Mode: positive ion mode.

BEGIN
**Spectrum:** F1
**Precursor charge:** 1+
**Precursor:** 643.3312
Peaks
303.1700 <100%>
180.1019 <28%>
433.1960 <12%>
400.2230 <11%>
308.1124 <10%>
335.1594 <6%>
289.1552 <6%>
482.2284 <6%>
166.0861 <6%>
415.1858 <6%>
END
Likely formula C33H46N4O9 ([M+H]+, ion C33H47N4O9+). (p = 0.78). Elutes at 4.5 min.
Fragment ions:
166.0861 = C9H12NO2+
180.1019 = C10H14NO2+
289.1552 = C16H21N2O3+
303.1700 = C17H23N2O3+
308.1124 = C15H18NO6+
335.1594 = C17H23N2O5+
400.2230 = C22H30N3O4+
415.1858 = C22H27N2O6+
433.1960 = C22H29N2O7+
482.2284 = C26H32N3O6+

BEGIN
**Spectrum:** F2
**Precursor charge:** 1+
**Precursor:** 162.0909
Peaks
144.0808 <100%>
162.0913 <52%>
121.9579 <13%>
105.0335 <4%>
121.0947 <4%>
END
Tentatively Indole-3-ethanol, OCCc1c[nH]c2ccccc12 (C10H11NO, [M+H]+). Likely class: Indoles and derivatives. (p = 0.70). Elutes at 4.5 min.
Fragment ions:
144.0808 = C10H10N+ (H2O lost)
162.0913 = C10H12NO+ (precursor)
Structure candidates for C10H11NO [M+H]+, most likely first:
Indole-3-ethanol, OCCc1c[nH]c2ccccc12: 70%
other: 30%

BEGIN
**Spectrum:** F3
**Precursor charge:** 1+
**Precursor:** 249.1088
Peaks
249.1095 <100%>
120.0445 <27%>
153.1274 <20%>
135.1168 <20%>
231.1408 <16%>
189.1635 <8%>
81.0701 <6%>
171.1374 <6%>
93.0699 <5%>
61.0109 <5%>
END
Likely formula C12H18O4 ([M+Na]+, ion C12H18NaO4+). This ion alone may not settle the call. (p = 0.83). Elutes at 4.5 min.
Fragment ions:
81.0701 = C6H9+
93.0699 = C7H9+
135.1168 = C10H15+
153.1274 = C10H17O+ (C2HNaO3 lost)
249.1095 = C12H18NaO4+ (precursor)

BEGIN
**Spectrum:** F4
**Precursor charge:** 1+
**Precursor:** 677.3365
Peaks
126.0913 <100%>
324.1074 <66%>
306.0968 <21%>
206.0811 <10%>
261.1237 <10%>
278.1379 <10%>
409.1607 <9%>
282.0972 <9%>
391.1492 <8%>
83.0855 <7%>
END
Low-mass fragments fit 126.0913 C7H12NO+, 83.0855 C6H11+. Tentative formulas, best first: C33H49N4O11+ (score 0.11, explains 100%). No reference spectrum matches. Elutes at 4.5 min.

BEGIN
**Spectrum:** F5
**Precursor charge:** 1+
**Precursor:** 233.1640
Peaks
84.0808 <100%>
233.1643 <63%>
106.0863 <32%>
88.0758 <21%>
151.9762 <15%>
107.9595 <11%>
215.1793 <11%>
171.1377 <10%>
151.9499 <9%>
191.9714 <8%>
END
Likely formula C14H20N2O ([M+H]+, ion C14H21N2O+). (p = 0.87). Elutes at 4.5 min.
Fragment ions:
84.0808 = C5H10N+
88.0758 = C4H10NO+
233.1643 = C14H21N2O+ (precursor)
Structure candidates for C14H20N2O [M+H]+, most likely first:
Cc1cccc(C)c1NC(=O)CN(C)C1CC1 (in silico): 10%
other: 90%

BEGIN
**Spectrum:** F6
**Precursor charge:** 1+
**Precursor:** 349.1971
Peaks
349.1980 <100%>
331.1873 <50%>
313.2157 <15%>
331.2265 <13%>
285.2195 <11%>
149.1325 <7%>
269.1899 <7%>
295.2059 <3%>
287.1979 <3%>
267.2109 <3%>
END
Best ion formula, uncertain: C18H30NaO5+. (p = 0.57). Elutes at 4.5 min.
Fragment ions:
149.1325 = C11H17+
287.1979 = C17H28NaO2+ (CH2O3 lost)
331.1873 = C18H28NaO4+ (H2O lost)
349.1980 = C18H30NaO5+ (precursor)

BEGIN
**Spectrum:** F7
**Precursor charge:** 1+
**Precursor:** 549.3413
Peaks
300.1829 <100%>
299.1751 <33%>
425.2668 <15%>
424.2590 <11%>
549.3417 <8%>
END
Likely formula C32H44N4O4 ([M+H]+, ion C32H45N4O4+). A better scan would help confirm this. (p = 0.88). Elutes at 4.6 min.
Fragment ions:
299.1751 = C18H23N2O2+
300.1829 = C18H24N2O2+•
424.2590 = C25H34N3O3+
425.2668 = C25H35N3O3+•
549.3417 = C32H45N4O4+ (precursor)

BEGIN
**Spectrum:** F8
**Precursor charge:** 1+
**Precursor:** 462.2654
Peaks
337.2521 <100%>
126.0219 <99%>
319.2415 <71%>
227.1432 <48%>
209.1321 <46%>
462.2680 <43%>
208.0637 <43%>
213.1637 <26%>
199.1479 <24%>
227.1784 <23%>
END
Best ion formula, uncertain: C26H40NO4S+. (p = 0.64). Elutes at 4.6 min.
Fragment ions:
126.0219 = C2H8NO3S+
199.1479 = C15H19+
208.0637 = C7H14NO4S+
209.1321 = C16H17+
213.1637 = C16H21+
227.1432 = C16H19O+
227.1784 = C17H23+
319.2415 = C24H31+
337.2521 = C24H33O+
462.2680 = C26H40NO4S+ (precursor)

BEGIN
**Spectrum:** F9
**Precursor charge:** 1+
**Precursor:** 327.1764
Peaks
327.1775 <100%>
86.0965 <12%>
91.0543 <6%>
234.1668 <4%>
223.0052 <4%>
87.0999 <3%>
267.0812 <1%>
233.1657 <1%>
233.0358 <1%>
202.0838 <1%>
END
Low-mass fragments fit 91.0543 C7H7+, 86.0965 C5H12N+. Commonly read as 91.0543 (benzyl or tropylium), 86.0965 (leucine or isoleucine immonium), though other structures fit. Formula: undetermined. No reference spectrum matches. Elutes at 4.6 min.

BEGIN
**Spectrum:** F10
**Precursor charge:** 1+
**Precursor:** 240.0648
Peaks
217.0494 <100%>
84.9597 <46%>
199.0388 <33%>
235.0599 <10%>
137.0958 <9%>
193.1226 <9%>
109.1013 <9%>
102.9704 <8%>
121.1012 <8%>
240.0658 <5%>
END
Reads as calcium adduct ion (CaC8H14N3O3+). (p = 0.84). Elutes at 4.6 min.

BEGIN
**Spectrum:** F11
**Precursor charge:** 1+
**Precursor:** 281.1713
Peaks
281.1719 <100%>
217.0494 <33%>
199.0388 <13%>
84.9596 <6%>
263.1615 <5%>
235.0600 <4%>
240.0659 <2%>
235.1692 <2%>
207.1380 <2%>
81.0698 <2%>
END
Best ion formula, uncertain: C14H26NaO4+. This ion alone may not settle the call. Elutes at 4.6 min.

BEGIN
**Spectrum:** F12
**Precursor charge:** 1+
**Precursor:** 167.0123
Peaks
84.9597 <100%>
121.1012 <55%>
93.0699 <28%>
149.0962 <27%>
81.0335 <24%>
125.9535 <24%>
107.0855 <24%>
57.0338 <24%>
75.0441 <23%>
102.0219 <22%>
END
Reads as inorganic or metal-containing ion. A better scan would help confirm this. (p = 0.78). Elutes at 4.7 min.

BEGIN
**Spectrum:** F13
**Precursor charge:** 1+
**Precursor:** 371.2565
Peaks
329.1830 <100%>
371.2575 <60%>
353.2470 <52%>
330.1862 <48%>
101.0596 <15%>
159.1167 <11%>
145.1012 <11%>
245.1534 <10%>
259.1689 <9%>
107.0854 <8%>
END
Likely formula C24H38O5 ([M+H-2H2O]+, ion C24H35O3+). Elutes at 4.7 min.

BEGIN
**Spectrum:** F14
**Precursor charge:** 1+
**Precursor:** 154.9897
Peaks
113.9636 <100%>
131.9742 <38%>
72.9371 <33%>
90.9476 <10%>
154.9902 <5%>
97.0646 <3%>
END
Reads as inorganic or metal-containing ion. (p = 0.80). Elutes at 4.7 min.

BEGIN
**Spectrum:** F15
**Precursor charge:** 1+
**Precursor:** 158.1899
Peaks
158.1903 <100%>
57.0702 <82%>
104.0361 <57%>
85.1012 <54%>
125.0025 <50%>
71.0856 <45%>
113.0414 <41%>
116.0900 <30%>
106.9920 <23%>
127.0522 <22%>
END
Ion formula C10H24N+; adduct and structure open. Elutes at 4.7 min.

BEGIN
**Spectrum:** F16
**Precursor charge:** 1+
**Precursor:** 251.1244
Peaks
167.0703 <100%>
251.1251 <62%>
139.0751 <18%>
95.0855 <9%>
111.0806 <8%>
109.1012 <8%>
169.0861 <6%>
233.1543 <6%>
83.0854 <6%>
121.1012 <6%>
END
Best ion formula, uncertain: C12H20NaO4+. (p = 0.53). Elutes at 4.7 min.
Fragment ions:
83.0854 = C6H11+
95.0855 = C7H11+
109.1012 = C8H13+
111.0806 = C7H11O+
121.1012 = C9H13+
139.0751 = C8H11O2+
167.0703 = C9H11O3+ (C3H9NaO lost)
169.0861 = C9H13O3+ (C3H7NaO lost)
251.1251 = C12H20NaO4+ (precursor)

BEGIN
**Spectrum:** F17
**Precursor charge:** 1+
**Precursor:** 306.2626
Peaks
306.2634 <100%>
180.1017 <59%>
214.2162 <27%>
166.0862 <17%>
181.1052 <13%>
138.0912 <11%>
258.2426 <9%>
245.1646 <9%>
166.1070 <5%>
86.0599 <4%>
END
Best ion formula, uncertain: C16H36NO4+. A better scan would help confirm this. Elutes at 4.8 min.

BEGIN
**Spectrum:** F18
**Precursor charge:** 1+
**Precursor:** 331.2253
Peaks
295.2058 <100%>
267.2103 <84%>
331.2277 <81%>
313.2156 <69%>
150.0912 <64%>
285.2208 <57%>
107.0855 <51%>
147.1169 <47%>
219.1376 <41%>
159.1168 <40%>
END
Best ion formula, uncertain: C21H31O3+. A better scan would help confirm this. (p = 0.87). Elutes at 4.9 min.
Fragment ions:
107.0855 = C8H11+
147.1169 = C11H15+
159.1168 = C12H15+
219.1376 = C14H19O2+
267.2103 = C20H27+ (CH2O2 + H2O lost)
285.2208 = C20H29O+ (CH2O2 lost)
295.2058 = C21H27O+ (2 H2O lost)
313.2156 = C21H29O2+ (H2O lost)
331.2277 = C21H31O3+ (precursor)

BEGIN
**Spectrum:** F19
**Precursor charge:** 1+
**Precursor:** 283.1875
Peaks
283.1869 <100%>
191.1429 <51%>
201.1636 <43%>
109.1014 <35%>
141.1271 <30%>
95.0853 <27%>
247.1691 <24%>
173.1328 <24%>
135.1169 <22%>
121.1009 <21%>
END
Low-mass fragments fit 141.1271 C9H17O+. Formula: undetermined. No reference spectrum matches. Elutes at 4.9 min.

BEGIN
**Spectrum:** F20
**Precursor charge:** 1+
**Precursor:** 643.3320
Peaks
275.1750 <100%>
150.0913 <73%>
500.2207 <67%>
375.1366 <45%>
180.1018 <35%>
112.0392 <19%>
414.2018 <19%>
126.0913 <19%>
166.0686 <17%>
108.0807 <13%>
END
Best ion formula, uncertain: C33H47N4O9+. This ion alone may not settle the call. (p = 0.81). Elutes at 4.9 min.
Fragment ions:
108.0807 = C7H10N+
112.0392 = C5H6NO2+
126.0913 = C7H12NO+
150.0913 = C9H12NO+
180.1018 = C10H14NO2+
275.1750 = C16H23N2O2+
414.2018 = C22H28N3O5+
500.2207 = C31H32O6+•

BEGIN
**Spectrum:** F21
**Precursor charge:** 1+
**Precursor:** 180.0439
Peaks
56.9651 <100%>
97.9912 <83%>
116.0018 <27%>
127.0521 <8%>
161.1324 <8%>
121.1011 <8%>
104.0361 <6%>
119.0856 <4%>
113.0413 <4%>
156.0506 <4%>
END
Reads as calcium adduct ion (CaC6H10N3O+). (p = 0.94). Elutes at 4.9 min.

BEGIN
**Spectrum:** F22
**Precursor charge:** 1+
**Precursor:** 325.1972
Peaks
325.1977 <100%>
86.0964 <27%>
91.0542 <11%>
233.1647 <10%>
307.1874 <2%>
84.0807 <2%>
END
Low-mass fragments fit 91.0542 C7H7+, 86.0964 C5H12N+, 84.0807 C5H10N+. Commonly read as 91.0542 (benzyl or tropylium), 86.0964 (leucine or isoleucine immonium), though other structures fit. Formula: undetermined. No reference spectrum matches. Elutes at 4.9 min.

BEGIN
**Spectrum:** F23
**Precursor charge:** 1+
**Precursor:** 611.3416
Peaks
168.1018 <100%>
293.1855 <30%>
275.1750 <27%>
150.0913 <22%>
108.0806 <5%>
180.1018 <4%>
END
Best ion formula, uncertain: C33H47N4O7+. Likely class: Tetrapyrroles and derivatives. A better scan would help confirm this. (p = 0.83). Elutes at 4.9 min.
Fragment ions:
108.0806 = C7H10N+
150.0913 = C9H12NO+
168.1018 = C9H14NO2+
275.1750 = C16H23N2O2+
293.1855 = C16H25N2O3+

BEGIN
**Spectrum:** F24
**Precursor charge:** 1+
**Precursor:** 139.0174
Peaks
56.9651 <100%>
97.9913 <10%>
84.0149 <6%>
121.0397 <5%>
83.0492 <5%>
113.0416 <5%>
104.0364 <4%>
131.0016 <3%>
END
Reads as calcium adduct ion (CaC4H7N2O+). (p = 0.92). Elutes at 5.0 min.

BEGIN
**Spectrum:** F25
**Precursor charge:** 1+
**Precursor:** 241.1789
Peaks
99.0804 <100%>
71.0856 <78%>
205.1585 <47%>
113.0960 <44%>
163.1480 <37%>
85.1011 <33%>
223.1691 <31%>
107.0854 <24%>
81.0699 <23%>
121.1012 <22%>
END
Tentatively the lipid FA 14:2;O (C14H24O3, [M+H]+). (p = 0.57). Elutes at 5.0 min.
Fragment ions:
71.0856 = C5H11+
81.0699 = C6H9+
85.1011 = C6H13+
99.0804 = C6H11O+
107.0854 = C8H11+
113.0960 = C7H13O+
121.1012 = C9H13+
163.1480 = C12H19+ (C2H6O3 lost)
205.1585 = C14H21O+ (2 H2O lost)
223.1691 = C14H23O2+ (H2O lost)

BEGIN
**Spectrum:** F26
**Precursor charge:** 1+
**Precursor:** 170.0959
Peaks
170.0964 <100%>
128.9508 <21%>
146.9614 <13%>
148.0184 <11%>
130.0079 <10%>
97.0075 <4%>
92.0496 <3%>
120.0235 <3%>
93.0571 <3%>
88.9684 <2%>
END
Best ion formula, uncertain: C12H12N+. Elutes at 5.0 min.

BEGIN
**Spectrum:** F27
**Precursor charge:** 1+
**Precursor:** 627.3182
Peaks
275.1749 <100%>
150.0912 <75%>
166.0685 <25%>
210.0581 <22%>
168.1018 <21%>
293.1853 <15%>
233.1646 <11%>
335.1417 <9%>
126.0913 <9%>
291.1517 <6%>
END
Best ion formula, uncertain: C33H47N4O6S+. (p = 0.81). Elutes at 5.0 min.
Fragment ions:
126.0913 = C7H12NO+
150.0912 = C9H12NO+
166.0685 = C9H12NS+
168.1018 = C9H14NO2+
210.0581 = C10H12NO2S+
233.1646 = C14H21N2O+
275.1749 = C16H23N2O2+
291.1517 = C16H23N2OS+
293.1853 = C16H25N2O3+
335.1417 = C17H23N2O3S+

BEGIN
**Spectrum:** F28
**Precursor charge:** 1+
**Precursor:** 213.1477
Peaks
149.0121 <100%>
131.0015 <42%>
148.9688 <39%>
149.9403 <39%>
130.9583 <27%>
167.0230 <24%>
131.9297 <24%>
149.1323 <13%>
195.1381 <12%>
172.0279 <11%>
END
Ion formula C12H21O3+; adduct and structure open. A better scan would help confirm this. Much of the strong signal is not assigned to this ion. Elutes at 5.0 min.

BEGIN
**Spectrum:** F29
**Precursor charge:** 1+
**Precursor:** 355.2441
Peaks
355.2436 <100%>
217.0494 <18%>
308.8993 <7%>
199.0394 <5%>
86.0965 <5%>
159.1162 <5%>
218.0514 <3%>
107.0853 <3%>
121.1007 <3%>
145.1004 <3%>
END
Low-mass fragments fit 121.1007 C9H13+, 107.0853 C8H11+, 86.0965 C5H12N+. Commonly read as 86.0965 (leucine or isoleucine immonium), though other structures fit. Formula: undetermined. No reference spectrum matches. Elutes at 5.1 min.

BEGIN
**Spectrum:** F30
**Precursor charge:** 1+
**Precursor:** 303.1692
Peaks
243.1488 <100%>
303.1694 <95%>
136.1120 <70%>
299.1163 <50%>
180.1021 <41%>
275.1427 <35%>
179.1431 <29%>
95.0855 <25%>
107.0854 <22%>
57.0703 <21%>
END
Likely formula C17H22N2O3 ([M+H]+, ion C17H23N2O3+). A better scan would help confirm this. (p = 0.92). Elutes at 5.2 min.
Fragment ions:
57.0703 = C4H9+
95.0855 = C7H11+
107.0854 = C8H11+
136.1120 = C9H14N+
179.1431 = C12H19O+
180.1021 = C10H14NO2+
243.1488 = C15H19N2O+ (C2H4O2 lost)
303.1694 = C17H23N2O3+ (precursor)
Structure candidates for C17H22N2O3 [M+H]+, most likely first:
CCC1=C(C)C(=O)NC1=Cc1[nH]c(C)c(CCC(=O)O)c1C: 14%
other: 86%

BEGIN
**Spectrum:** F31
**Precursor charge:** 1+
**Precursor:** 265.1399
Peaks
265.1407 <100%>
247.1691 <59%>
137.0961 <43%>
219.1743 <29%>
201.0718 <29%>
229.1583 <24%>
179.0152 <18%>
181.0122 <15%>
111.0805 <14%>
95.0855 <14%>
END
Ion formula C13H22NaO4+; adduct and structure open. This ion alone may not settle the call. Elutes at 5.2 min.

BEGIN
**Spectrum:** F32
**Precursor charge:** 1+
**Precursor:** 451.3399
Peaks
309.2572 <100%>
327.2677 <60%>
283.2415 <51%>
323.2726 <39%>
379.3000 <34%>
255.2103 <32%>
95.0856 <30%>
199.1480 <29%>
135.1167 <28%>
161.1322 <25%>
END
Best ion formula, uncertain: C27H47O5+. Likely class: Steroids and steroid derivatives. (p = 0.69). Elutes at 5.2 min.
Fragment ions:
95.0856 = C7H11+
135.1167 = C10H15+
161.1322 = C12H17+
199.1480 = C15H19+
323.2726 = C24H35+
379.3000 = C27H39O+ (H8O4 lost)

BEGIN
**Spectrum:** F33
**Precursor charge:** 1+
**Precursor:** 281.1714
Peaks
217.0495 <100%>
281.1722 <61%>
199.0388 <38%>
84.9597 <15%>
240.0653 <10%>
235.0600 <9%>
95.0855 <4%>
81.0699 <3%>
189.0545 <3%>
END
Ion formula C14H26NaO4+; adduct and structure open. This ion alone may not settle the call. Much of the strong signal is not assigned to this ion. Elutes at 5.2 min.

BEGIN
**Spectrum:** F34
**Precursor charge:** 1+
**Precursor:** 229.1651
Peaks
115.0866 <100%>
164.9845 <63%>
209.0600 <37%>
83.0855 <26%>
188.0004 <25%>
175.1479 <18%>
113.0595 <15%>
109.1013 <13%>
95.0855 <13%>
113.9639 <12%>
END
Ion formula C10H21N4O2+; adduct and structure open. A better scan would help confirm this. (p = 0.97). Elutes at 5.3 min.
Fragment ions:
83.0855 = C6H11+
95.0855 = C7H11+
109.1013 = C8H13+
113.0595 = C6H9O2+
115.0866 = C5H11N2O+

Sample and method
Organism or sample type: Felis chaus
Instrument: Q Exactive
Method: LC-MS/MS, Q Exactive, DDA
Extract: 50% methanol
Material: feces
Dataset: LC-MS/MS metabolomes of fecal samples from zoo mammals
